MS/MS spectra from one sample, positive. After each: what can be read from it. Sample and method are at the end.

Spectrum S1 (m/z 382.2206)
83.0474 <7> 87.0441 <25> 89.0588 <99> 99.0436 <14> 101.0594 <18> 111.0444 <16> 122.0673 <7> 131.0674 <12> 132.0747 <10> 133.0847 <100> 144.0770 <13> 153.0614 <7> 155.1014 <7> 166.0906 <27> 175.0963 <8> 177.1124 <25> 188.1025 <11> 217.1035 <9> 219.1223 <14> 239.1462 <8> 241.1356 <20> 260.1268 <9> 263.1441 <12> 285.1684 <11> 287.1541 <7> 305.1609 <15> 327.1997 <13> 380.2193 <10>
Ion formula probably C20H32NO6+. This scan alone may not settle the call. Retention time: 3.3 min.
Annotated peaks: m/z 83.0474 C5H7O+; m/z 87.0441 C4H7O2+; m/z 89.0588 C4H9O2+; m/z 99.0436 C5H7O2+; m/z 101.0594 C5H9O2+; m/z 111.0444 C6H7O2+; m/z 133.0847 C6H13O3+; m/z 175.0963 C8H15O4+; m/z 177.1124 C8H17O4+; m/z 217.1035 C10H17O5+ loss of C10H15NO; m/z 219.1223 C10H19O5+ loss of C10H13NO; m/z 239.1462 C10H23O6+ loss of C10H9N; m/z 263.1441 C19H19O+ loss of CH13NO5; m/z 285.1684 C15H25O5+ loss of C5H7NO

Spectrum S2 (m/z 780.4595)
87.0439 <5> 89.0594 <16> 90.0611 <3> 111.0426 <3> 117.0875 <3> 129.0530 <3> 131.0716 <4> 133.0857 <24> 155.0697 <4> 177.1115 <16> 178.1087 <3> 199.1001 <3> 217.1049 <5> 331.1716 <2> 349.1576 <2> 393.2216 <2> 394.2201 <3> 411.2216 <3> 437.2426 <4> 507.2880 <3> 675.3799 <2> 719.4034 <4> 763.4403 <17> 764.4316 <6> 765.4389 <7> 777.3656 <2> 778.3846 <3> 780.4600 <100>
Small ions: 89.0594 C4H9O2+, 87.0439 C4H7O2+. No formula scored well. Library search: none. Retention time: 3.3 min.

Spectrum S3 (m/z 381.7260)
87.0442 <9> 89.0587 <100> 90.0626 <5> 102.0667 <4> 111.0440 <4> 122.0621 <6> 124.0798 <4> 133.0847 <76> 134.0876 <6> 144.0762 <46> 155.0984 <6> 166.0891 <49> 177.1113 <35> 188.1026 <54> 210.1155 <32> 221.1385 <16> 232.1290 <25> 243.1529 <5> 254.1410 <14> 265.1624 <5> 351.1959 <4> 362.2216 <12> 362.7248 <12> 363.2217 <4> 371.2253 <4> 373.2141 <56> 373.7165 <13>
Small ions: 89.0587 C4H9O2+, 87.0442 C4H7O2+. No formula scored well. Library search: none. Retention time: 3.3 min.

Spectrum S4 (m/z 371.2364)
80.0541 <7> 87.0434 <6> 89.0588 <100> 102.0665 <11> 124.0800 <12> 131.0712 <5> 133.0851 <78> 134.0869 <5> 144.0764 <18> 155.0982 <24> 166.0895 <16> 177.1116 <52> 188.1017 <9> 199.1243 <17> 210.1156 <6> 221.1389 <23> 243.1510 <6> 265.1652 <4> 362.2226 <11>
Small ions: 89.0588 C4H9O2+, 87.0434 C4H7O2+. No formula scored well. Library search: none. Retention time: 3.3 min.

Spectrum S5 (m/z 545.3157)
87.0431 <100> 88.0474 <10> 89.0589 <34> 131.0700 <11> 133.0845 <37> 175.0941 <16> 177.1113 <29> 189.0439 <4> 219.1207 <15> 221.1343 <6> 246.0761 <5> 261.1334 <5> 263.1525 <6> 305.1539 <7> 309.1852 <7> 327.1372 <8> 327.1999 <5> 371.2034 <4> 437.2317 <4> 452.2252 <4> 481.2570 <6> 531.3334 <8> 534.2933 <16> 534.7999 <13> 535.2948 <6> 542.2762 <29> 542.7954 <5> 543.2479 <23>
Ion formula probably C24H49O13+. Retention time: 3.3 min.
Ranked candidates for C24H48O13 [M+H]+: CC(=O)OCCOCCOCCOCCOCCOCCOCCOCCOCCOCCOCCO (in silico) 0.13; not listed 0.87
Annotated peaks: m/z 87.0431 C4H7O2+; m/z 89.0589 C4H9O2+; m/z 131.0700 C6H11O3+; m/z 133.0845 C6H13O3+; m/z 175.0941 C8H15O4+; m/z 177.1113 C8H17O4+; m/z 219.1207 C10H19O5+; m/z 261.1334 C12H21O6+; m/z 327.1999 C14H31O8+; m/z 481.2570 C22H41O11+ loss of C2H8O2

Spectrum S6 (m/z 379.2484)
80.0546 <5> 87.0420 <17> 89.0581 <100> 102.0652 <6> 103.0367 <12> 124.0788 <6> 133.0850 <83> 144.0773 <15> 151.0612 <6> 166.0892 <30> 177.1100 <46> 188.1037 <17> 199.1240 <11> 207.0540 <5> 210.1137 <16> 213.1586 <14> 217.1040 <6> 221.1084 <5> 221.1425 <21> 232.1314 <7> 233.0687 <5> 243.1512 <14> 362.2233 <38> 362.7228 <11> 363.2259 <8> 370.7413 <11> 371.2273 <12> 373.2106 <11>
Ion formula probably C22H35O5+. This scan alone may not settle the call. Retention time: 3.3 min.
Annotated peaks: m/z 87.0420 C4H7O2+; m/z 103.0367 C4H7O3+; m/z 217.1040 C10H17O5+ loss of C12H18

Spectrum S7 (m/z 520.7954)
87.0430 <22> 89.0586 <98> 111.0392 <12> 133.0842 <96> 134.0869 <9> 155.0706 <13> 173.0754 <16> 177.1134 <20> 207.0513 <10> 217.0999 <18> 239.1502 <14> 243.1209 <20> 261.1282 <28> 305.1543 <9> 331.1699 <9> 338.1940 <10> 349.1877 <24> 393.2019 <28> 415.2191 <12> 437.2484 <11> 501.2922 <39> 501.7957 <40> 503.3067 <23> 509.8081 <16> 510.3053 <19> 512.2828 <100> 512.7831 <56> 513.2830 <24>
Small ions: 89.0586 C4H9O2+, 87.0430 C4H7O2+. No formula scored well. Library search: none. Retention time: 3.3 min.

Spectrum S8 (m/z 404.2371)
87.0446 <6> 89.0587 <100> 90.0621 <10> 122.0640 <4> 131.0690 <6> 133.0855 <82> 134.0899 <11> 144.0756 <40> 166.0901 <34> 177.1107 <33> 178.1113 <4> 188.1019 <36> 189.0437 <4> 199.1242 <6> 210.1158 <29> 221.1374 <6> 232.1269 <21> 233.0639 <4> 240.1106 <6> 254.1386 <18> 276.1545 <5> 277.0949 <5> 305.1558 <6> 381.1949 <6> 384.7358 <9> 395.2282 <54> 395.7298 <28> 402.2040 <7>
Small ions: 89.0587 C4H9O2+, 87.0446 C4H7O2+. No formula scored well. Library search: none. Retention time: 3.4 min.

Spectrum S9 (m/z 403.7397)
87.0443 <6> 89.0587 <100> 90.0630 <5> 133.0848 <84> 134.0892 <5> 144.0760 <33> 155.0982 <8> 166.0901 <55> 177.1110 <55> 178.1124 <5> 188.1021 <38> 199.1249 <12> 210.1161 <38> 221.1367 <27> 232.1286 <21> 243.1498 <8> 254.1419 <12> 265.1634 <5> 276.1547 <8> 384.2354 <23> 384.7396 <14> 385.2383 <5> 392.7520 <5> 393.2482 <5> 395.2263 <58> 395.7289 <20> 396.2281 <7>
Small ions: 89.0587 C4H9O2+, 87.0443 C4H7O2+. No formula scored well. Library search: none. Retention time: 3.4 min.

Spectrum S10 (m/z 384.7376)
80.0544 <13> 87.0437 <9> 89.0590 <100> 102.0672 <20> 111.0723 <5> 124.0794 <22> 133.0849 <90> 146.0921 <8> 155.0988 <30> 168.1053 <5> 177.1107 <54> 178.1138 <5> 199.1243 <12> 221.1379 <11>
Small ions: 89.0590 C4H9O2+, 87.0437 C4H7O2+. No formula scored well. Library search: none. Retention time: 3.4 min.

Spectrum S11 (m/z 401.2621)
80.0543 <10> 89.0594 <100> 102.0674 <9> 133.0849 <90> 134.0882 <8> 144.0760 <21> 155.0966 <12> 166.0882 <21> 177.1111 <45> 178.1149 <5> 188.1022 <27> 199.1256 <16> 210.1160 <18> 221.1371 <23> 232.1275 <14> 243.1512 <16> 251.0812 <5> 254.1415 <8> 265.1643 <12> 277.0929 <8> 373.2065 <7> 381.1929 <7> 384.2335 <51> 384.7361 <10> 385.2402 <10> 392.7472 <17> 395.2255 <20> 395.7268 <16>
Ion formula probably C20H37N2O6+. This scan alone may not settle the call. Retention time: 3.4 min.
Annotated peaks: m/z 89.0594 C4H9O2+; m/z 133.0849 C6H13O3+; m/z 177.1111 C8H17O4+; m/z 221.1371 C10H21O5+ loss of C10H16N2O; m/z 265.1643 C12H25O6+ loss of C8H12N2; m/z 384.2335 C20H34NO6+ loss of NH3

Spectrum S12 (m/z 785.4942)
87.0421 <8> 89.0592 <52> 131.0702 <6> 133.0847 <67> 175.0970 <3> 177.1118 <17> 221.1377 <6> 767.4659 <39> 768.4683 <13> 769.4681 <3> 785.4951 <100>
Tentatively HO-PEG17-OH, OCCOCCOCCOCCOCCOCCOCCOCCOCCOCCOCCOCCOCCOCCOCCOCCOCCO (C34H70O18, [M+NH4]+). The selected precursor is its M+1 isotope peak. Retention time: 3.4 min.

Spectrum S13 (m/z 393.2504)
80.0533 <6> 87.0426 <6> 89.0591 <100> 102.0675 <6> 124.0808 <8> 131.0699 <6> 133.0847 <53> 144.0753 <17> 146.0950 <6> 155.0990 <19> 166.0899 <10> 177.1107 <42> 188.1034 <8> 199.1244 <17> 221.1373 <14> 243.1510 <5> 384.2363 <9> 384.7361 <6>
Small ions: 89.0591 C4H9O2+, 87.0426 C4H7O2+. No formula scored well. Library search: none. Retention time: 3.4 min.

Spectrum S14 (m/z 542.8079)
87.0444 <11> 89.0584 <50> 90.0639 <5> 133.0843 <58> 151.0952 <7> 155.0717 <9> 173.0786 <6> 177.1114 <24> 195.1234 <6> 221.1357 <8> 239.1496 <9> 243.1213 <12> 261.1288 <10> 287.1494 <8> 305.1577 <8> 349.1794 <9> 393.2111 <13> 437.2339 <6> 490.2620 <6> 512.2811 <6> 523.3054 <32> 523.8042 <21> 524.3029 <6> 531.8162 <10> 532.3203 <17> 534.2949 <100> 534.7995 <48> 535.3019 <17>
Small ions: 89.0584 C4H9O2+, 87.0444 C4H7O2+. No formula scored well. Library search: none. Retention time: 3.4 min.

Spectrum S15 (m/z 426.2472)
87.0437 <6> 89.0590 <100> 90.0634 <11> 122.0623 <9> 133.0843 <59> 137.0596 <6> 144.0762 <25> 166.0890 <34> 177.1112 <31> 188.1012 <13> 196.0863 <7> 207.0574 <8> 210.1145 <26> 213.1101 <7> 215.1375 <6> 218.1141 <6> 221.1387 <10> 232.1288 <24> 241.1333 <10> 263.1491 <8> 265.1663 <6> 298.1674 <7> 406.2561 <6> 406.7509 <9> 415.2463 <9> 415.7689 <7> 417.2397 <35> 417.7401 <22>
Small ions: 89.0590 C4H9O2+, 87.0437 C4H7O2+. No formula scored well. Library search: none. Retention time: 3.4 min.

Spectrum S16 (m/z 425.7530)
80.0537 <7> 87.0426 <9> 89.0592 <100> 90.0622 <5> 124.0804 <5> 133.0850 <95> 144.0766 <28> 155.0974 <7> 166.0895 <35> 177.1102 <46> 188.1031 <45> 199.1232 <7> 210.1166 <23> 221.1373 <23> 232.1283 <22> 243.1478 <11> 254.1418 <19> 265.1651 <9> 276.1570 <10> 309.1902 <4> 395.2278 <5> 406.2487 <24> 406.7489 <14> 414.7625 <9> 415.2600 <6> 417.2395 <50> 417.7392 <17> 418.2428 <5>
Small ions: 89.0592 C4H9O2+, 87.0426 C4H7O2+. No formula scored well. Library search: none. Retention time: 3.4 min.

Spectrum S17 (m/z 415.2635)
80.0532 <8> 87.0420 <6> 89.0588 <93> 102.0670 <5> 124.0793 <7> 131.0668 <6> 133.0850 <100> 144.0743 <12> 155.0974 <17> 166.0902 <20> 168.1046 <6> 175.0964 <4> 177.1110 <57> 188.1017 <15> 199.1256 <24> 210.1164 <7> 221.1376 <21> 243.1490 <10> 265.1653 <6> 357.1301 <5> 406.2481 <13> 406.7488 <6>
Small ions: 144.0743 C5H10N3O2+, 89.0588 C4H9O2+, 87.0420 C4H7O2+. No formula scored well. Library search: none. Retention time: 3.4 min.

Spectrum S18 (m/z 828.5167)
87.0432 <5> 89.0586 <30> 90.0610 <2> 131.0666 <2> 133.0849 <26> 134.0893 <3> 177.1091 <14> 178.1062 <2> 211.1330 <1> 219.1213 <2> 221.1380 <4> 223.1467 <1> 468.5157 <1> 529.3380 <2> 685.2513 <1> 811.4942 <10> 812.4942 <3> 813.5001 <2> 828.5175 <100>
Tentatively OCCOCCOCCOCCOCCOCCOCCOCCOCCOCCOCCOCCOCCOCCOCCOCCOCCOCCO (C36H74O19, [M+NH4]+). Class: Organooxygen compounds. Retention time: 3.4 min.
Ranked candidates for C36H74O19 [M+NH4]+: OCCOCCOCCOCCOCCOCCOCCOCCOCCOCCOCCOCCOCCOCCOCCOCCOCCOCCO 0.63; not listed 0.37
Annotated peaks: m/z 87.0432 C4H7O2+; m/z 89.0586 C4H9O2+; m/z 133.0849 C6H13O3+; m/z 177.1091 C8H17O4+; m/z 178.1062 C7H16NO4+; m/z 211.1330 C12H19O3+; m/z 219.1213 C10H19O5+; m/z 221.1380 C10H21O5+; m/z 223.1467 C17H19+; m/z 468.5157 C31H66NO+; m/z 811.4942 C36H75O19+ loss of NH3; m/z 828.5175 C36H78NO19+ (precursor)

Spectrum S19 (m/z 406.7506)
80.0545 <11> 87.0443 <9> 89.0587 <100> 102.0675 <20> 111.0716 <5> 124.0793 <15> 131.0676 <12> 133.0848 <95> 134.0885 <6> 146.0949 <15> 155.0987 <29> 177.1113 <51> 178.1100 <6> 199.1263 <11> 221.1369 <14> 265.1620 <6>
Small ions: 89.0587 C4H9O2+, 87.0443 C4H7O2+. No formula scored well. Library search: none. Retention time: 3.4 min.

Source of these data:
Sample origin: Homo sapiens
Acquired on: maXis
Study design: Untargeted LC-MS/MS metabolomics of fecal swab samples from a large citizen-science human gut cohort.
Clinical group: unhealthy (not otherwise specified)
Material: feces
Extract: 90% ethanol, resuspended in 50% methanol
Project: AmericanGut3K dataset
